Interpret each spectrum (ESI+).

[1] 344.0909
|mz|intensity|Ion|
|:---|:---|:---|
|344.091|100|precursor|
|326.080|29|C13H16N3O5S+|
|298.085|2||
|280.074|6|C12H14N3O3S+|
|269.059|14|C11H13N2O4S+|
|241.064|3|C10H13N2O3S+|
|225.069|7|C10H13N2O2S+|
|197.038|9|C8H9N2O2S+|
|182.081|2|C9H12NO3+|
|165.077|4||
|165.065|2|C8H9N2O2+|
|164.071|2|C9H10NO2+|
|153.065|2|C7H9N2O2+|
|147.065|6|C6H11O4+|
|136.076|6|C8H10NO+|
|130.050|2|C5H8NO3+|
|129.055|5|C6H9O3+|
|117.055|2|C5H9O3+|
|101.060|8|C5H9O2+|
|97.029|2|C5H5O2+|
|85.029|4|C4H5O2+|
|83.049|2|C5H7O+|
Assignment: Likely formula C13H17N3O6S ([M+H]+, ion C13H18N3O6S+). Confidence 0.72. Observed at 50 s.

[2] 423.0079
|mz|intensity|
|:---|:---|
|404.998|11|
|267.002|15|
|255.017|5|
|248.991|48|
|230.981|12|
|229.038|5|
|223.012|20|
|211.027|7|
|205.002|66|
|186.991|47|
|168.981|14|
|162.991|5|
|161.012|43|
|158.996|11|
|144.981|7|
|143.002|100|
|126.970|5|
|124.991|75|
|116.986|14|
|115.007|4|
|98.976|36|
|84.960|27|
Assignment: Probably not a sample metabolite as such: calcium adduct ion, CaC13H14NO11Na+. Confidence 0.69. Observed at 50 s.

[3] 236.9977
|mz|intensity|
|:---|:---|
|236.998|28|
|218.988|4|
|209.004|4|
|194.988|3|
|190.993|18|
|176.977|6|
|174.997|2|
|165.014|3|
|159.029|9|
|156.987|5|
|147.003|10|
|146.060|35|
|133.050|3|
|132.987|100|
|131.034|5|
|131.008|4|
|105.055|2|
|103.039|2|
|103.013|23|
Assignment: Likely inorganic or metal-containing ion. This scan alone may not settle the call. Confidence 0.78. Observed at 50 s.

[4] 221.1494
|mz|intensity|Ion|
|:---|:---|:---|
|203.179|6||
|193.002|7||
|176.092|59|C7H14NO4+|
|174.991|17||
|163.148|2||
|159.121|2||
|156.981|7||
|147.117|3||
|141.055|2||
|134.081|12|C5H12NO3+|
|130.086|100|C6H12NO2+|
|129.055|2||
|119.086|3||
|107.086|3||
|105.070|2||
|95.086|3||
|95.013|3||
|88.076|12|C4H10NO+|
|81.070|2||
Assignment: Likely formula C9H17NO4 ([M+NH4]+, ion C9H21N2O4+). Likely class: Carboxylic acids and derivatives. Confidence 0.85. Observed at 53 s.

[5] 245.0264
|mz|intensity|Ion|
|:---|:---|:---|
|245.026|85|precursor|
|227.016|87|C7H8NaO7+|
|221.967|7||
|219.200|5||
|203.935|41||
|201.037|100|C6H10NaO6+|
|199.151|5||
|177.956|14||
|177.025|5||
|175.995|10|C5H4O7+•|
|158.962|5||
|141.016|16|C4H6NaO4+|
|123.005|16|C4H4NaO3+|
|118.943|6||
|113.035|76||
|107.951|8||
|90.948|14||
|89.940|13||
Assignment: Ion formula probably C7H10NaO8+. Another ion of the same compound would help confirm this. Confidence 0.88. Observed at 53 s.

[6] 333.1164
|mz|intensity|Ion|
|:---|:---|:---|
|333.114|100|precursor|
|315.105|4|C12H20NaO8+|
|301.089|2|C11H18NaO8+|
|289.089|15|C10H18NaO8+|
|287.110|7|C11H20NaO7+|
|271.115|2|C11H20NaO6+|
|271.029|3||
|253.020|2||
|247.078|2||
|245.065|4|C10H13O7+|
|227.040|11|C6H11O9+|
|217.054|2|C5H13O9+|
|199.045|3|C5H11O8+|
|185.042|3|C6H10NaO5+|
|171.084|2||
|171.063|8|C6H12NaO4+|
|171.050|2|C4H11O7+|
|153.091|2|C9H13O2+|
|153.074|2||
|153.052|3|C6H10NaO3+|
|152.070|3||
|145.034|3||
Assignment: Likely formula C12H22O9 ([M+Na]+, ion C12H22NaO9+). This scan alone may not settle the call. Confidence 0.72. Observed at 53 s.

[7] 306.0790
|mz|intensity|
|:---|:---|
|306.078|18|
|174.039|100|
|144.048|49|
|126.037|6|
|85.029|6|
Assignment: Ion formula probably C9H17NNaO9+. Another ion of the same compound would help confirm this. Observed at 54 s.

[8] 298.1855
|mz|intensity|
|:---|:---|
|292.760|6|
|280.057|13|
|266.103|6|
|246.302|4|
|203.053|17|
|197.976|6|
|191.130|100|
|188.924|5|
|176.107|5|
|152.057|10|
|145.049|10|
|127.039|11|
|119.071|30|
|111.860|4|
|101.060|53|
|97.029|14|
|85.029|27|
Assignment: Fragments with one fitting formula: 119.071 C5H11O3+, 101.060 C5H9O2+, 97.029 C5H5O2+, 85.029 C4H5O2+. Ranked ion formulas (unconfirmed): C12H28NO7+ (43% of fragment height). Observed at 54 s.

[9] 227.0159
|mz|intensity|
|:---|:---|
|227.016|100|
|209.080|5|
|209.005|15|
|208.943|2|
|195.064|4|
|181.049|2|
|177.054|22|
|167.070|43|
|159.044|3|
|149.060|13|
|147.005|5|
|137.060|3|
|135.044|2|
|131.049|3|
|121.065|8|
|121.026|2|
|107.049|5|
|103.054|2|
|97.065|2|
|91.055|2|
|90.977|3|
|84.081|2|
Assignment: Ion formula probably C7H8NaO7+. Observed at 56 s.

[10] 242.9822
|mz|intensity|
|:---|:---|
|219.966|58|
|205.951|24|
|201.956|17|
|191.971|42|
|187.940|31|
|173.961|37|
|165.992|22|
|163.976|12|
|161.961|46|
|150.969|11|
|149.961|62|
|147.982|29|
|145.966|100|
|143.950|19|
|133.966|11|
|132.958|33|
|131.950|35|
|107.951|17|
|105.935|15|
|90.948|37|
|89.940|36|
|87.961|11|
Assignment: Likely inorganic or metal-containing ion. Confidence 0.80. Observed at 57 s.

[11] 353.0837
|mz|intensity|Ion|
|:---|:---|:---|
|353.083|46|precursor|
|278.803|3||
|243.147|4||
|232.997|6||
|211.168|4||
|203.052|75|C6H12NaO6+|
|191.032|12|C8H8NaO4+|
|185.042|5|C6H10NaO5+|
|173.021|100|C8H6NaO3+|
|156.074|7||
|155.070|5|C8H11O3+|
|145.026|40|C7H6NaO2+|
|112.108|3||
|95.902|3||
|88.912|3||
|82.037|3||
Assignment: Likely formula C14H18O9 ([M+Na]+, ion C14H18NaO9+). Likely class: Organooxygen compounds. Confidence 0.80. Observed at 57 s.
Candidates for C14H18O9 [M+Na]+, with the chance of each: O=C(O)C(OC1OC(CO)C(O)C(O)C1O)c1ccc(O)cc1 (in silico) 0.16; none of these 0.84

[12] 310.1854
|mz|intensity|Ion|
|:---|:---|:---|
|251.003|5||
|217.054|8||
|208.049|40||
|199.044|11||
|182.957|5||
|179.070|10||
|158.996|28||
|148.097|6|C6H14NO3+|
|147.044|36|C9H7O2+|
|137.060|15|C8H9O2+|
|131.070|86|C6H11O3+|
|125.024|6|C6H5O3+|
|119.050|6|C8H7O+|
|113.060|100|C6H9O2+|
|101.060|33|C5H9O2+|
|98.976|22||
|95.050|6|C6H7O+|
|91.055|7|C7H7+|
|85.065|20|C5H9O+|
Assignment: Ion formula probably C12H25N5NaO3+. Another ion of the same compound would help confirm this. Confidence 0.63. Observed at 58 s.

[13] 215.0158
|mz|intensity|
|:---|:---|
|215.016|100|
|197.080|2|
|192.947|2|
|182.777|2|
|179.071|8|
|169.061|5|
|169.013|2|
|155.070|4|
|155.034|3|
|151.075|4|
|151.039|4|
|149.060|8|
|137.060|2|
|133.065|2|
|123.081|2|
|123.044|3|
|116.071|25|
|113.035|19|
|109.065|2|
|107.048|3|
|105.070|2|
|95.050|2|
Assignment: Ion formula probably C6H8NaO7+. Observed at 58 s.

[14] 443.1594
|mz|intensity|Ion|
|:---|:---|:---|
|443.159|66|precursor|
|281.106|100|C12H17N4O2S+|
|165.077|4||
|123.079|33|C6H9N3+•|
|122.071|97|C6H8N3+|
|85.029|3||
|81.045|6|C4H5N2+|
Assignment: Ion formula probably C18H27N4O7S+. Confidence 0.67. Observed at 59 s.
Candidates for C18H26N4O7S [M+H]+, with the chance of each: Cc1ncc(Cn2c(C)c(CCOC3OC(CO)C(O)C(O)C3O)sc2=O)c(N)n1 (in silico) 0.17; none of these 0.83

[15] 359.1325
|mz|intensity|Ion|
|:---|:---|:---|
|359.129|10||
|179.070|31|C10H11O3+|
|147.044|38|C9H7O2+|
|137.060|100|C8H9O2+|
|119.049|10|C8H7O+|
|85.029|2||
Assignment: Likely formula C16H22O9 ([M+H]+, ion C16H23O9+). Confidence 0.79. Observed at 59 s.

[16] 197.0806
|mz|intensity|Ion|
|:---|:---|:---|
|179.070|6|C10H11O3+|
|165.055|3||
|151.075|3||
|147.044|55|C9H7O2+|
|137.060|100|C8H9O2+|
|122.036|3||
|119.049|29|C8H7O+|
|109.065|3||
|91.055|8|C7H7+|
|81.070|2||
Assignment: [M+H]+ of C10H12O4; a weak lead is 4Hydroxy3MEthoxyPhenylPropionic acid, COc1cc(CCC(=O)O)ccc1O or something close to it. Confidence 0.66. Observed at 59 s.
Candidates for C10H12O4 [M+H]+, with the chance of each: 4Hydroxy3MEthoxyPhenylPropionic acid, COc1cc(CCC(=O)O)ccc1O 0.16; COc1cc(CC(=O)CO)ccc1O 0.09; 1-(4-hydroxy-3-methoxyphenyl)-2-methoxyethanone, COCC(=O)c1ccc(O)c(OC)c1 0.08; none of these 0.67

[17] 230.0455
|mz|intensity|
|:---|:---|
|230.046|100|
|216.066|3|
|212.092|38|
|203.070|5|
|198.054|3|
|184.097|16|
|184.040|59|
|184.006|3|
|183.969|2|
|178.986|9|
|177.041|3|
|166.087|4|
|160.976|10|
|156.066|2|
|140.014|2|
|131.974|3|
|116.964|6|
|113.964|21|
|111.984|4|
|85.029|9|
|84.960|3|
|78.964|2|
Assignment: Probably not a sample metabolite as such: iron adduct ion, FeC6H14N4O2+. Confidence 0.74. Observed at 60 s.

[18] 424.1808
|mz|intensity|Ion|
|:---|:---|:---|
|227.091|51|C11H15O5+|
|209.081|39|C11H13O4+|
|193.086|2||
|191.070|3||
|177.054|49|C10H9O3+|
|167.070|100|C9H11O3+|
|159.044|4||
|155.070|4||
|149.060|10|C9H9O2+|
|137.059|3||
|131.049|3||
|121.065|3||
|85.029|4||
Assignment: [M+NH4]+ of C17H26O11; a weak lead is COc1cc(C(O)C(CO)OC2OC(CO)C(O)C(O)C2O)cc(OC)c1O or something close to it. Confidence 0.51. Observed at 65 s.
Candidates for C17H26O11 [M+NH4]+, with the chance of each: COc1cc(C(O)C(O)CO)cc(OC)c1OC1OC(CO)C(O)C(O)C1O 0.15; COc1cc(C(O)C(CO)OC2OC(CO)C(O)C(O)C2O)cc(OC)c1O 0.13; COc1cc(C(OC2OC(CO)C(O)C(O)C2O)C(O)CO)cc(OC)c1O 0.12; COc1cc(C(O)C(O)COC2OC(CO)C(O)C(O)C2O)cc(OC)c1O 0.03; none of these 0.57

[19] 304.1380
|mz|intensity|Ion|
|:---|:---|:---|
|281.036|3||
|280.868|4||
|226.894|6||
|208.883|12||
|180.887|2||
|142.086|56|C7H12NO2+|
|124.076|100|C7H10NO+|
|96.081|4|C6H10N+|
|85.029|3||
Assignment: Likely formula C13H21NO7 ([M+H]+, ion C13H22NO7+). Confidence 0.75. Observed at 67 s.

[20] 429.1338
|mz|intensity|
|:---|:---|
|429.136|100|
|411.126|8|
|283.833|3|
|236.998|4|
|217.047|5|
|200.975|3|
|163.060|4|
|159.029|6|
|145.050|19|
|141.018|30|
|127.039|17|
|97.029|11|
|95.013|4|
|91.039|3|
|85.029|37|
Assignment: Fragments with one fitting formula: 159.029 C6H7O5+, 145.050 C6H9O4+, 127.039 C6H7O3+, 97.029 C5H5O2+, 95.013 C5H3O2+, 91.039 C3H7O3+, 85.029 C4H5O2+. Observed at 67 s.

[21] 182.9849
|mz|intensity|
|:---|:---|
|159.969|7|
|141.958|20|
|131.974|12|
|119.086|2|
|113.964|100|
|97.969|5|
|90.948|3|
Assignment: Likely inorganic or metal-containing ion. Confidence 0.80. Observed at 68 s.

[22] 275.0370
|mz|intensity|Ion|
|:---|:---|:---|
|275.038|49|precursor|
|257.026|100|C8H10NaO8+|
|210.950|30||
|197.061|6||
|115.152|5||
|84.960|12||
Assignment: Likely formula C8H12O9 ([M+Na]+, ion C8H12NaO9+). This scan alone may not settle the call. Confidence 0.74. Observed at 68 s.

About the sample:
Organism or sample type: Stachytarpheta cayennensis
Mass spectrometer: Q Exactive
Sample metadata: material: plant; latitude and longitude as deposited: 21.62 N, 158.01 W; extract: methanol-water (4:1); method: C18 reverse phase, positive mode, Q Exactive
Title: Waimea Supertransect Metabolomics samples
